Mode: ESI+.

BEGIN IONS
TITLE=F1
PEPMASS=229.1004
70.065 112 C4H8N+ (loss of C6H9NO2S)
84.044 56 C4H6NO+ (loss of C6H11NOS)
125.071 268 C6H9N2O+ (loss of C4H8OS)
153.103 53 C8H13N2O+ (loss of C2H4OS)
181.098 999 C9H13N2O2+ (loss of CH4S)
182.101 90
229.101 78 C10H17N2O2S+ precursor
END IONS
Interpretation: Tentatively cyclo(methionylpropyl), CSCCC1NC(=O)C2CCCN2C1=O or a related isomer (C10H16N2O2S, [M+H]+). RT = 1.1 min.
Candidates for C10H16N2O2S [M+H]+, with the chance of each: cyclo(methionylpropyl), CSCCC1NC(=O)C2CCCN2C1=O 0.60; none of these 0.40

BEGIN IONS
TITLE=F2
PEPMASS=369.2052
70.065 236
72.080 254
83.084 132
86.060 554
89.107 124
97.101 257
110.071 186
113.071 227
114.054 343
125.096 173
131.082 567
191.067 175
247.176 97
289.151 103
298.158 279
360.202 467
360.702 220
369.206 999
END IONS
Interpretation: By mass alone: 131.082 C5H11N2O2+, 125.096 C8H13O+, 114.054 C5H8NO2+, 113.071 C5H9N2O+, 110.071 C5H8N3+, 97.101 C7H13+, 89.107 C4H13N2+, 86.060 C4H8NO+, 70.065 C4H8N+. Possible markers: 110.071 (histidine immonium), 70.065 (proline immonium). No formula scored well. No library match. RT = 1.0 min

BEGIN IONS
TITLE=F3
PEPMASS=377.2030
70.064 381 C4H8N+
72.080 151 C4H10N+
86.060 411 C4H8NO+
86.096 180 C5H12N+
88.075 188 C4H10NO+
97.101 144 C7H13+
105.102 155 C4H13N2O+
113.070 204 C5H9N2O+
114.054 220 C5H8NO2+
129.102 135 C6H13N2O+
131.081 325 C5H11N2O2+
136.076 139 C8H10NO+
217.081 160 C8H13N2O5+ (loss of C7H16N2O2)
245.076 197 C9H13N2O6+ (loss of C6H16N2O)
261.122 160
306.152 192
368.197 381
377.202 999 C15H29N4O7+ precursor
END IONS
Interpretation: Tentative composition C15H29N4O7+. This spectrum alone may not be enough to confirm it. RT = 1.1 min

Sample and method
Organism: Burkholderia
Instrument: impact
Time: 24 h
Extract: solid-phase extraction
Strain: Burkholderia dolosa AU1058
Medium: LB
Project: Burkholderia trimethoprim LB
